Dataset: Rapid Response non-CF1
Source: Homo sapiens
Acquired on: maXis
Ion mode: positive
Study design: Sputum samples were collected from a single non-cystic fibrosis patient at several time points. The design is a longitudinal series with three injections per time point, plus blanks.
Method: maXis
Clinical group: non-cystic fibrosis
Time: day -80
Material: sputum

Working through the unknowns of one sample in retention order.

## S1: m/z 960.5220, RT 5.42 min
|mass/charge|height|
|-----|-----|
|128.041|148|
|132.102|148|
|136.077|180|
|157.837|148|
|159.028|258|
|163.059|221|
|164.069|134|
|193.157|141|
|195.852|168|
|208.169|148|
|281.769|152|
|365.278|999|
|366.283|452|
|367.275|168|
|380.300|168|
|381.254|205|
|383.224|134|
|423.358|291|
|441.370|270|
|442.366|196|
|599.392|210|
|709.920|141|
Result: Tentative composition C47H78NO19+.
Peak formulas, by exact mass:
- 159.028 = C6H7O5+
- 163.059 = C6H11O5+
- 208.169 = C13H22NO+
- 380.300 = C19H42NO6+
- 383.224 = C27H29NO+•
- 441.370 = C30H49O2+
- 442.366 = C29H48NO2+
- 599.392 = C36H55O7+

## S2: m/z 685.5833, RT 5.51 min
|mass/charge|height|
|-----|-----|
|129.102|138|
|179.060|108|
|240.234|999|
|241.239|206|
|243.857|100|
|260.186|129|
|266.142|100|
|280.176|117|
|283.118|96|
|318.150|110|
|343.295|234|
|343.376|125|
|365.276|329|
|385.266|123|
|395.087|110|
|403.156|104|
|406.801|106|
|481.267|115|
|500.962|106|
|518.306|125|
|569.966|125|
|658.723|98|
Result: Tentative composition C38H77N4O6+. This scan alone may not settle the call.

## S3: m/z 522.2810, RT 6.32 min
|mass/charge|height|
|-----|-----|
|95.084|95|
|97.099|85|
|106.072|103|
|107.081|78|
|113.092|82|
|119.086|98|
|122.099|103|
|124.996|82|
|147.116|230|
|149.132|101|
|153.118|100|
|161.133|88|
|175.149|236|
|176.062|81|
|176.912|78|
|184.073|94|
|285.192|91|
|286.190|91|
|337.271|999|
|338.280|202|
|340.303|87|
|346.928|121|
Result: Tentative composition C24H45NO9P+.

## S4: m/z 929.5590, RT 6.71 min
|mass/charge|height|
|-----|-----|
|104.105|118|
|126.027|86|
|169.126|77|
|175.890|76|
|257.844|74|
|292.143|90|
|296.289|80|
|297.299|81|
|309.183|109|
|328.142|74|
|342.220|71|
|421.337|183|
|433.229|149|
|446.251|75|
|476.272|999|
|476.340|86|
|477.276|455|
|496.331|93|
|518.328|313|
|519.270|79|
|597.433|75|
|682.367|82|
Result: A weak lead: LPE 16:0, C21H44NO7P, [2M+Na]+. Another ion of the same compound would help confirm this.
Peak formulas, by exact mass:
- 518.328 = C24H49NNaO9+
- 682.367 = C28H62NO13P2+

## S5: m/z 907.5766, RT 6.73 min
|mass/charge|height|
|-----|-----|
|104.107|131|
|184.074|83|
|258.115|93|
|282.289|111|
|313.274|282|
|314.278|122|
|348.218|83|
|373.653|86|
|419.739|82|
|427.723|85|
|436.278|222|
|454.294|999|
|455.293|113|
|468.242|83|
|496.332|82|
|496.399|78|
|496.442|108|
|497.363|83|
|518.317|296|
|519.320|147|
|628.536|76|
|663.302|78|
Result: Tentative composition C42H89N2O14P2+. Another ion of the same compound would help confirm this.
Peak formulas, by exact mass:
- 104.107 = C5H14NO+
- 348.218 = C20H30NO4+
- 496.399 = C29H54NO5+

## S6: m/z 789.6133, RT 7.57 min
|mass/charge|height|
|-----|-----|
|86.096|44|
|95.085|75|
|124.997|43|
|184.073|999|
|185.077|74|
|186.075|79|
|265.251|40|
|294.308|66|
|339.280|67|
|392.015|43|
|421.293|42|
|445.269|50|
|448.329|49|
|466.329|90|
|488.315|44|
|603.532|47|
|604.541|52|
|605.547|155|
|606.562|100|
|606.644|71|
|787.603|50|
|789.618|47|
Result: Likely formula C43H82NO8P ([M+NH4]+, ion C43H86N2O8P+).
Peak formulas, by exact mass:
- 86.096 = C5H12N+
- 95.085 = C7H11+
- 124.997 = C4HN2O3+
- 265.251 = C18H33O+
- 421.293 = C25H41O5+
- 466.329 = C23H49NO6P+
- 488.315 = C25H47NO6P+
- 606.562 = C42H72NO+ (CH14NO7P lost)
- 789.618 = C43H86N2O8P+ precursor

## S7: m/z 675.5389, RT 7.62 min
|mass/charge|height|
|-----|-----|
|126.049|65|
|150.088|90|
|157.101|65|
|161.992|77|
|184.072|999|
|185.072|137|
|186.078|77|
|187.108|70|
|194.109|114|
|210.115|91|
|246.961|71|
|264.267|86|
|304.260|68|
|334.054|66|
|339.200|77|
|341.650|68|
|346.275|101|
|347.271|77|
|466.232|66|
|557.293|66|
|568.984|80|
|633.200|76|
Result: Tentative composition C37H76N2O6P+.

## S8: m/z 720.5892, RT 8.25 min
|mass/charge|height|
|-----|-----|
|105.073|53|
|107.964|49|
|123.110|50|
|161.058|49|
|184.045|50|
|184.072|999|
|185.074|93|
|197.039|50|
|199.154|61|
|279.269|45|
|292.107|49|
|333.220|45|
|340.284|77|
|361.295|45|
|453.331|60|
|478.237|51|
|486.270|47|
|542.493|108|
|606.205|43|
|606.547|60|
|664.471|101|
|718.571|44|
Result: Likely the lipid PC O-32:0 (C40H82NO7P, [M+H]+).
Peak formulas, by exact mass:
- 279.269 = C19H35O+
- 340.284 = C20H38NO3+
- 453.331 = C23H50O6P+
- 606.547 = C38H72NO4+ (C2H11O3P lost)

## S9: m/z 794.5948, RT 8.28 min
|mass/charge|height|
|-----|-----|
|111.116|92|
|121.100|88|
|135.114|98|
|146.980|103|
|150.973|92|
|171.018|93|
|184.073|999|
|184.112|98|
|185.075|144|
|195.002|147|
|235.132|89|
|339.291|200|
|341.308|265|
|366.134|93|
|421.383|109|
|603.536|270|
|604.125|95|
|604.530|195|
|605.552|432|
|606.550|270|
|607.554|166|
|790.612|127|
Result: Tentative composition C42H85NO10P+.
Peak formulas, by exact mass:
- 111.116 = C8H15+
- 184.112 = C13H14N+
- 235.132 = C14H19O3+
- 341.308 = C24H39N+•
- 421.383 = C31H49+
- 603.536 = C39H71O4+ (C3H14NO6P lost)
- 605.552 = C39H73O4+ (C3H12NO6P lost)

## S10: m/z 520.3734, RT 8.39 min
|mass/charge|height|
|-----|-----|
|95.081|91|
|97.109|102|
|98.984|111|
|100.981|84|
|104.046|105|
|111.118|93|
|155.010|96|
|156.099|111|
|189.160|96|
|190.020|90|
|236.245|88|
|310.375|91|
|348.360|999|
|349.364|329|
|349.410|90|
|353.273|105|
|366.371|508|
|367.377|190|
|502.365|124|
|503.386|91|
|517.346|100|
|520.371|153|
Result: A weak lead: LPE O-22:2, C27H54NO6P, [M+H]+.
Peak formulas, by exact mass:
- 98.984 = H4O4P+
- 111.118 = C8H15+
- 155.010 = C3H8O5P+
- 348.360 = C24H46N+ (C3H9O6P lost)
- 366.371 = C24H48NO+ (C3H7O5P lost)
- 502.365 = C27H53NO5P+ (H2O lost)
- 520.371 = C27H55NO6P+ precursor

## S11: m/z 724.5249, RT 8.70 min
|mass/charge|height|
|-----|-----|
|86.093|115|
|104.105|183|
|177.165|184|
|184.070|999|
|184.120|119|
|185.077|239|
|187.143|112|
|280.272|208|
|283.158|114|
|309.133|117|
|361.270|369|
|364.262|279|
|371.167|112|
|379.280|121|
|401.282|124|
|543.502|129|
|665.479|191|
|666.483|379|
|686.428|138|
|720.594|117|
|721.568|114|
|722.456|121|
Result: Tentative composition C41H75NO7P+.

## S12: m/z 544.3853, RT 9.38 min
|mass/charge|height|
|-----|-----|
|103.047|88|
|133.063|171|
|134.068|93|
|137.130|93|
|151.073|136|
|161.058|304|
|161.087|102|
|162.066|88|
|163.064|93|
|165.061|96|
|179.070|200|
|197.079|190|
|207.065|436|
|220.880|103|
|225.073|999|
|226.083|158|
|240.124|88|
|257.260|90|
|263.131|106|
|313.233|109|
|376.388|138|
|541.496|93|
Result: Tentative composition C30H50N5O4+.
Peak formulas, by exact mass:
- 133.063 = C7H7N3+•
- 151.073 = C7H9N3O+•
- 161.058 = C8H7N3O+•
- 162.066 = C8H8N3O+
- 179.070 = C10H11O3+
- 197.079 = C8H11N3O3+•
- 225.073 = C9H11N3O4+•
- 226.083 = C9H12N3O4+
- 240.124 = C13H14N5+
- 263.131 = C18H17NO+•

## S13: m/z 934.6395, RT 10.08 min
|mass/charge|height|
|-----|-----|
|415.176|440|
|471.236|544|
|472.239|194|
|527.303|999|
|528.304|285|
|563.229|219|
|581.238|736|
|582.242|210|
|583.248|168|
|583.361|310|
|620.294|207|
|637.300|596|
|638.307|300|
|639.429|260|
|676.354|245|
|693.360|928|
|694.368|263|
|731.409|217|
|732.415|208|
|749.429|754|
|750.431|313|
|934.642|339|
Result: Tentative composition C56H88NO10+.
Peak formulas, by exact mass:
- 415.176 = C23H27O7+
- 471.236 = C27H35O7+
- 527.303 = C34H41NO4+•
- 581.238 = C32H37O10+
- 583.361 = C35H51O7+
- 620.294 = C36H44O9+•
- 637.300 = C36H45O10+
- 638.307 = C36H46O10+•
- 639.429 = C42H57NO4+•
- 693.360 = C40H53O10+
- 694.368 = C40H54O10+•
- 749.429 = C44H61O10+ (C12H27N lost)
- 934.642 = C56H88NO10+ precursor

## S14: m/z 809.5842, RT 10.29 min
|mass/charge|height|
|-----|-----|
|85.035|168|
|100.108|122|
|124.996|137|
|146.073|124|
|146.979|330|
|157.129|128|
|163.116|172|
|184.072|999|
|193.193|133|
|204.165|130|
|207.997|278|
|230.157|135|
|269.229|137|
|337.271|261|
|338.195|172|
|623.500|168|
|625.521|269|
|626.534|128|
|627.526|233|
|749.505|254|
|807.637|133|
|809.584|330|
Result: Tentative composition C45H82N2O8P+.
Peak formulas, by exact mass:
- 337.271 = C16H37N2O5+
- 338.195 = C18H28NO5+
- 809.584 = C45H82N2O8P+ precursor

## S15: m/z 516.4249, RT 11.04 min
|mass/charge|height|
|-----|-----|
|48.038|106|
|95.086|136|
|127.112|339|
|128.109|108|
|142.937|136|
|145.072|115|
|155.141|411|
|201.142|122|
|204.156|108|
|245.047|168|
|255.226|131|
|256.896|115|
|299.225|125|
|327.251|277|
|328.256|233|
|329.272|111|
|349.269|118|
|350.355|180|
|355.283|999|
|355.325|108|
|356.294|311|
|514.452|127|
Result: Likely formula C29H54O6 ([M+NH4]+, ion C29H58NO6+).

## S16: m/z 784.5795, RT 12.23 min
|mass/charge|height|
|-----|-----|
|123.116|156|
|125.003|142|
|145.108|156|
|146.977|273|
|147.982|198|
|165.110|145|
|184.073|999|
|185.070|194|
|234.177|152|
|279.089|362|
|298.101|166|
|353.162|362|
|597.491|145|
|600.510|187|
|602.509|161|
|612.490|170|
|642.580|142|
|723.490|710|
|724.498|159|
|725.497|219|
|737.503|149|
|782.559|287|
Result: Tentative composition C44H83NO8P+.
